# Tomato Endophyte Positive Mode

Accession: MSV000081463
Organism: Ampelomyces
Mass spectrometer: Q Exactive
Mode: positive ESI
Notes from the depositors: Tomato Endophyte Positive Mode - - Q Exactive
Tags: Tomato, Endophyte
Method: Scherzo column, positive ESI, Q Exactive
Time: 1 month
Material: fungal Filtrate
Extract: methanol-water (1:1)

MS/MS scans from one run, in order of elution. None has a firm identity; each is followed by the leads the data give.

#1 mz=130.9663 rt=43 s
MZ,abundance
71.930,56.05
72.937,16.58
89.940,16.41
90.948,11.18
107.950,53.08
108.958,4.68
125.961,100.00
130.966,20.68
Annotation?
Likely inorganic or metal-containing ion. Confidence 0.80.

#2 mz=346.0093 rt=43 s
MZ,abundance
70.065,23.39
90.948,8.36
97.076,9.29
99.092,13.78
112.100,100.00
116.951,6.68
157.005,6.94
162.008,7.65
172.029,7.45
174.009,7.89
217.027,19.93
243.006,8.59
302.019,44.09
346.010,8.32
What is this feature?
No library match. No confident formula. Neutral losses: CO2 to 302.019. Small ions: 99.092 C5H11N2+, 97.076 C5H9N2+, 70.065 C4H8N+.

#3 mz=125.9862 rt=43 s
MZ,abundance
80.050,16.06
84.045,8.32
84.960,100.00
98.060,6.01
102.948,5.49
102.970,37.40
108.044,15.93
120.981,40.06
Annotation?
Reads as calcium adduct ion (CaC3H4NO2+). Confidence 0.65.

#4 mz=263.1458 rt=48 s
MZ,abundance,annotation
98.060,4.72,C5H8NO+ loss of C3H11N5O3
108.044,3.66,
109.028,2.89,
126.055,5.00,
144.066,6.01,
151.050,2.58,
168.077,2.58,C7H10N3O2+ loss of CH9N3O2
179.103,6.49,C6H15N2O4+ loss of C2H4N4
186.087,10.77,C7H12N3O3+ loss of CH7N3O
203.114,5.37,C7H15N4O3+ loss of CH4N2O
204.098,44.75,C7H14N3O4+ loss of CH5N3
221.125,36.99,C7H17N4O4+ loss of CH2N2
246.120,50.10,C8H16N5O4+ loss of NH3
263.146,100.00,precursor
Best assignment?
Tentatively Streptidine, NC(N)=NC1C(O)C(O)C(O)C(N=C(N)N)C1O (C8H18N6O4, [M+H]+). Confidence 0.54.
Candidates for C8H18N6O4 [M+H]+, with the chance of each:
Streptidine, NC(N)=NC1C(O)C(O)C(O)C(N=C(N)N)C1O: 54%
NN=CNC1C(O)C(O)C(O)C(N=C(N)N)C1O: 5%
not listed: 41%

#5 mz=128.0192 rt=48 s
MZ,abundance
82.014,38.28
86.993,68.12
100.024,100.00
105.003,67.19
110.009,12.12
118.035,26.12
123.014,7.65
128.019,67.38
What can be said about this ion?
Reads as magnesium adduct ion (MgC3H6NO3+). Confidence 0.73.

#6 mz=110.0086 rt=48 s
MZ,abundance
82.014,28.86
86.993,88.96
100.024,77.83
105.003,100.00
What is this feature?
Reads as magnesium adduct ion (MgC3H4NO2+). Confidence 0.96.

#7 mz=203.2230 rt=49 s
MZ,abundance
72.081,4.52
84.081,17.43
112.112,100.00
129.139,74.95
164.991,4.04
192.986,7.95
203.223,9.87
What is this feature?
Best structure, with high confidence: Spermine, NCCCNCCCCNCCCN (C10H26N4, [M+H]+). Much of the strong signal is not assigned to this ion.

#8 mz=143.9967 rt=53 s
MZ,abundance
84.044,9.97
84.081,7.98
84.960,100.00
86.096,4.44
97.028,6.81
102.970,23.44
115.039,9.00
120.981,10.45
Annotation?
Likely inorganic or metal-containing ion. Confidence 0.80.

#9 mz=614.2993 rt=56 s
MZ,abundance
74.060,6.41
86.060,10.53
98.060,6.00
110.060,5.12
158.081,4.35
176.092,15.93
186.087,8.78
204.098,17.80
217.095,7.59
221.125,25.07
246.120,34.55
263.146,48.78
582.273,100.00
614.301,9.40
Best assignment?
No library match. No confident formula. Neutral losses: CH4O to 582.273. Small ions: 110.060 C6H8NO+, 98.060 C5H8NO+, 86.060 C4H8NO+, 74.060 C3H8NO+.

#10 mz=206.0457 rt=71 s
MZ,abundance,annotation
82.066,2.84,C5H8N+ loss of H5NaO4S
85.029,5.19,C4H5O2+ loss of CH8NNaO2S
86.032,2.28,
86.096,24.62,C5H12N+ loss of HNaO4S
126.089,5.98,C5H13NNaO+ from *OCC[N+](C)(C)C
128.071,4.33,
129.074,2.50,
141.102,3.21,
142.106,4.29,
146.972,52.59,C2H4NaO4S+ loss of C3H9N
188.111,3.07,
206.046,100.00,precursor
What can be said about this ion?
[M+Na]+ of C5H13NO4S, probably choline sulfate, C[N+](C)(C)CCOS(=O)(=O)[O-]. Likely class: Organic sulfuric acids and derivatives. Confidence 0.77.
Candidates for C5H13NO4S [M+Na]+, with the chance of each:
choline sulfate, C[N+](C)(C)CCOS(=O)(=O)[O-]: 77%
not listed: 23%

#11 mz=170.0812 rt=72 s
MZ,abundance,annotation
134.060,48.39,C8H8NO+ loss of 2 H2O
152.071,100.00,C8H10NO2+ loss of H2O
170.081,14.67,precursor
Best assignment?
[M+H]+ of C8H11NO3; probably pyridoxine, Cc1ncc(CO)c(CO)c1O or a near isomer. Confidence 0.85.
Candidates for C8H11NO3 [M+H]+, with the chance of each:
pyridoxine, Cc1ncc(CO)c(CO)c1O: 45%
not listed: 55%

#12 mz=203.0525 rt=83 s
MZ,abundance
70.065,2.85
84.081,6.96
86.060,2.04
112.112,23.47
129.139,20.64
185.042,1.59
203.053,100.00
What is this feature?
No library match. No confident formula.

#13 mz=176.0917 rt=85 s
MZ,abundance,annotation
84.045,11.46,C4H6NO+ loss of C3H8O3
87.044,32.98,C4H7O2+ loss of C3H7NO2
90.055,4.57,C3H8NO2+ loss of C4H6O2
112.076,100.00,C6H10NO+ loss of CH2O2 + H2O
130.086,46.34,C6H12NO2+ loss of CH2O2
158.081,12.13,C7H12NO3+ loss of H2O
176.092,20.97,precursor
What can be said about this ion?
Tentatively 2-(ethylamino)pentanedioic acid, CCNC(CCC(=O)O)C(=O)O (C7H13NO4, [M+H]+). Likely class: Carboxylic acids and derivatives. Confidence 0.54.
Candidates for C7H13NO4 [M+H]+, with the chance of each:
2-(ethylamino)pentanedioic acid, CCNC(CCC(=O)O)C(=O)O: 54%
not listed: 46%

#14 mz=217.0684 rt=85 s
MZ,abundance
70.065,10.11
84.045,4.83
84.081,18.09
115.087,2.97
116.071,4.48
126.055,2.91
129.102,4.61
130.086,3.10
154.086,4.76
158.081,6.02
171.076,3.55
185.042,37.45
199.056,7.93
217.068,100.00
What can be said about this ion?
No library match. No confident formula. Neutral losses: CH4O to 185.042. Small ions: 126.055 C6H8NO2+, 84.045 C4H6NO+, 70.065 C4H8N+.

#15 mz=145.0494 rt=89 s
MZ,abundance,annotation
70.029,100.00,
71.049,20.46,C4H7O+ loss of C2H2O3
74.024,9.03,
81.034,11.69,C5H5O+ loss of CH2O2 + H2O
83.013,5.46,C4H3O2+ loss of C2H6O2
85.028,24.95,C4H5O2+ loss of C2H4O2
86.096,5.68,
97.028,11.25,C5H5O2+ loss of CH4O2
99.044,70.07,C5H7O2+ loss of CH2O2
109.028,4.32,C6H5O2+ loss of 2 H2O
122.019,13.32,
127.039,17.90,C6H7O3+ loss of H2O
130.982,8.15,
145.050,16.86,precursor
What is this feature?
Ion formula C6H9O4+; adduct and structure open. Confidence 0.93.

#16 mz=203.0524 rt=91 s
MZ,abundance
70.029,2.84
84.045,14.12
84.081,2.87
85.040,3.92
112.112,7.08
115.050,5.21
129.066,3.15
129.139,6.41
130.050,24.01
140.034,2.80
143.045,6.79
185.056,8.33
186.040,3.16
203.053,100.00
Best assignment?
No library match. No confident formula. Small ions: 143.045 C5H7N2O3+, 130.050 C5H8NO3+, 129.066 C5H9N2O2+, 85.040 C3H5N2O+, 84.045 C4H6NO+, 70.029 C3H4NO+.

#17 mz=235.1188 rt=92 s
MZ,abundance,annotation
70.065,12.57,C4H8N+ pyrrolinium (proline/pyrrolidine immonium)
82.053,5.08,
84.045,12.39,C4H6NO+ loss of C7H9N3O
88.039,4.44,C3H6NO2+ loss of C8H9N3
106.050,16.72,
110.071,41.09,C5H8N3+ histidine immonium
118.086,3.44,C5H12NO2+ loss of C6H3N3
130.050,5.38,
162.103,9.44,C9H12N3+ loss of C2H3NO2
166.061,5.18,C7H8N3O2+ loss of C4H7N
172.061,3.07,
207.124,4.87,C10H15N4O+ loss of CO
217.108,2.54,C11H13N4O+ loss of H2O
235.119,100.00,precursor
What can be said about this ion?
[M+H]+ of C11H14N4O2, probably Cyclo(his-pro), O=C1C(Cc2cnc[nH]2)N=C(O)C2CCCN12. Likely class: Carboxylic acids and derivatives. Confidence 0.78.
Candidates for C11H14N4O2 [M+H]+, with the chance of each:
Cyclo(his-pro), O=C1C(Cc2cnc[nH]2)N=C(O)C2CCCN12: 78%
not listed: 22%

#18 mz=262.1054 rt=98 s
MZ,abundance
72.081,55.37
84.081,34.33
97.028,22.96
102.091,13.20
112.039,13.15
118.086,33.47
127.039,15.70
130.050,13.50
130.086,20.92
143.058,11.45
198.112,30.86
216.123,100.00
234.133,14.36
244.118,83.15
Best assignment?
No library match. No confident formula. Small ions: 130.086 C6H12NO2+, 130.050 C5H8NO3+, 127.039 C6H7O3+, 118.086 C5H12NO2+, 112.039 C5H6NO2+, 102.091 C5H12NO+, 97.028 C5H5O2+, 84.081 C5H10N+, 72.081 C4H10N+.

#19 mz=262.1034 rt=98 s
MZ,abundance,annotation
72.081,58.15,C4H10N+ loss of C5H6N2O6
84.081,35.30,C5H10N+ loss of C4H6N2O6
97.028,20.61,C5H5O2+ loss of C4H11N3O4
102.091,13.77,C5H12NO+ loss of C4H4N2O5
112.039,14.61,C5H6NO2+ loss of C4H10N2O4
118.086,32.89,C5H12NO2+ loss of C4H4N2O4
127.039,15.12,C6H7O3+ loss of C3H9N3O3
130.050,13.49,C5H8NO3+ loss of C4H8N2O3
130.086,23.61,C6H12NO2+ loss of C3H4N2O4
143.058,12.82,
198.112,36.21,
216.123,100.00,
234.134,14.66,
244.118,77.49,
Best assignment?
Likely formula C9H15N3O6 ([M+H]+, ion C9H16N3O6+). Confidence 0.78.

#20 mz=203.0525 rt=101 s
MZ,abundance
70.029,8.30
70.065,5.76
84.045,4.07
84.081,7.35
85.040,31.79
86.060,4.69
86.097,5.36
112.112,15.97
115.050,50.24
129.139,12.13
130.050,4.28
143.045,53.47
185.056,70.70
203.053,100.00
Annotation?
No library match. No confident formula. Small ions: 143.045 C5H7N2O3+, 130.050 C5H8NO3+, 85.040 C3H5N2O+, 84.045 C4H6NO+, 70.029 C3H4NO+.

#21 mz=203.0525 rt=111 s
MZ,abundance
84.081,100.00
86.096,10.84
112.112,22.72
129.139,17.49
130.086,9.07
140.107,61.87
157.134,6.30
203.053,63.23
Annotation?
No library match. No confident formula.

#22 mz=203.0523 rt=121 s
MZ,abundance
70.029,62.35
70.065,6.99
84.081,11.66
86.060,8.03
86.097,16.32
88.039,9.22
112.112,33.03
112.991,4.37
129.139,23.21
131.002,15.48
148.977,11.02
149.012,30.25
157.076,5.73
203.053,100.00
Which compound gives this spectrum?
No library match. No confident formula. Small ions: 157.076 C10H9N2+, 70.029 C3H4NO+.

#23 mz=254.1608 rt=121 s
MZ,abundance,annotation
70.065,9.63,C4H8N+ loss of C7H12N4O2
97.076,3.92,C5H9N2+ loss of C6H11N3O2
98.060,9.47,C5H8NO+ loss of C6H12N4O
123.044,4.24,C7H7O2+ loss of C4H13N5
125.071,9.41,C6H9N2O+ loss of C5H11N3O
165.055,3.52,
166.134,8.32,C9H16N3+ loss of C2H4N2O2
167.118,28.59,C9H15N2O+ loss of C2H5N3O
194.129,49.24,C10H16N3O+ loss of CH4N2O
195.113,71.88,C10H15N2O2+ loss of CH5N3
208.097,8.87,
220.108,5.14,
237.135,5.74,C11H17N4O2+ loss of NH3
254.161,100.00,precursor
Identity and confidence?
Tentatively Verpacamide A, NC(N)=NCCCC1NC(=O)C2CCCN2C1=O or a related isomer (C11H19N5O2, [M+H]+). Likely class: Carboxylic acids and derivatives. Confidence 0.57.
Candidates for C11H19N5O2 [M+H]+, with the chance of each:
Verpacamide A, NC(N)=NCCCC1NC(=O)C2CCCN2C1=O: 57%
not listed: 43%

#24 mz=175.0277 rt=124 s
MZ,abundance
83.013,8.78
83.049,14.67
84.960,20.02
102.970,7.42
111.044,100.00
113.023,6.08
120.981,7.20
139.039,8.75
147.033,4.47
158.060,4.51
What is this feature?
Reads as calcium adduct ion (CaC5H11O4+). Confidence 0.55.

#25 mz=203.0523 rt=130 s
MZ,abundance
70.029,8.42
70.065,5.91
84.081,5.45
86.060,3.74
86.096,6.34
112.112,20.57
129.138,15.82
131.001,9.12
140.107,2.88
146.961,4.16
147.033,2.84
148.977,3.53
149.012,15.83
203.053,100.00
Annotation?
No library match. No confident formula. Small ions: 70.029 C3H4NO+.

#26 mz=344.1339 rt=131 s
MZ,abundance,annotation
97.028,14.86,C5H5O2+
107.049,17.19,C7H7O+
119.049,19.91,C8H7O+
123.044,32.67,C7H7O2+
127.039,12.79,C6H7O3+
136.076,39.38,C8H10NO+
147.044,17.03,C9H7O2+ loss of C6H15NO6
148.076,42.72,C9H10NO+ loss of C6H12O7
165.055,37.72,C9H9O3+ loss of C6H13NO5
182.081,30.30,C9H12NO3+ loss of C6H10O5
194.081,12.74,C10H12NO3+ loss of C5H10O5
280.117,48.32,C14H18NO5+ loss of CH2O2 + H2O
308.112,60.94,C15H18NO6+ loss of 2 H2O
326.123,100.00,C15H20NO7+ loss of H2O
Which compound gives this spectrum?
[M+H]+ of C15H21NO8; probably N-Fructosyl tyrosine, O=C(O)C(Cc1ccc(O)cc1)NCC1(O)OC(CO)C(O)C1O or a near isomer. Confidence 0.83.
Candidates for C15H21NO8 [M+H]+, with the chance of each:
N-(1-deoxy-fructopyranos-1-yl)-tyrosine betaine, O=C(O)C(Cc1ccc(O)cc1)NCC1(O)OCC(O)C(O)C1O: 18%
N-Fructosyl tyrosine, O=C(O)C(Cc1ccc(O)cc1)NCC1(O)OC(CO)C(O)C1O: 17%
O=C(O)C(Cc1ccc(O)cc1)NCC(=O)C(O)C(O)C(O)CO: 3%
not listed: 62%

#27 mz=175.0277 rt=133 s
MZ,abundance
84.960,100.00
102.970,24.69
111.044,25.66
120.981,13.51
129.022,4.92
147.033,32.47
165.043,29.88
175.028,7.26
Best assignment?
Reads as calcium adduct ion (CaC5H11O4+). Confidence 0.74.

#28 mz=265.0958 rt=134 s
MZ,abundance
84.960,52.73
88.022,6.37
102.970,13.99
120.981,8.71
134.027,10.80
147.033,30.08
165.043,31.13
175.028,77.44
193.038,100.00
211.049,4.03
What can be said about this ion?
Reads as calcium adduct ion (CaC9H21O6+). Confidence 0.94.

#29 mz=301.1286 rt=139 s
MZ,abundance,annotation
82.053,5.87,
83.061,6.52,C4H7N2+
110.071,82.67,C5H8N3+ loss of C10H9NO3
136.076,24.24,C8H10NO+ loss of C7H7N3O2
149.066,6.46,
151.055,11.30,C12H7+ loss of C3H10N4O3
166.061,11.36,C7H8N3O2+ loss of C8H9NO
195.040,13.64,
212.067,5.63,
228.113,28.71,C13H14N3O+ loss of C2H3NO2
229.023,11.99,
273.134,11.25,C14H17N4O2+ loss of CO
284.106,5.76,
301.129,100.00,precursor
Which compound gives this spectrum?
Likely formula C15H16N4O3 ([M+H]+, ion C15H17N4O3+). Likely class: Carboxylic acids and derivatives. Confidence 0.88.
Candidates, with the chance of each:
O=C1NC(Cc2cnc[nH]2)C(=O)NC1Cc1ccc(O)cc1 as [M+H]+ (in silico): 19%
YH dipeptide, NC(Cc1ccc(O)cc1)C(=O)NC(Cc1cnc[nH]1)C(=O)O as [M+H-H2O]+: 5%
not listed: 76%
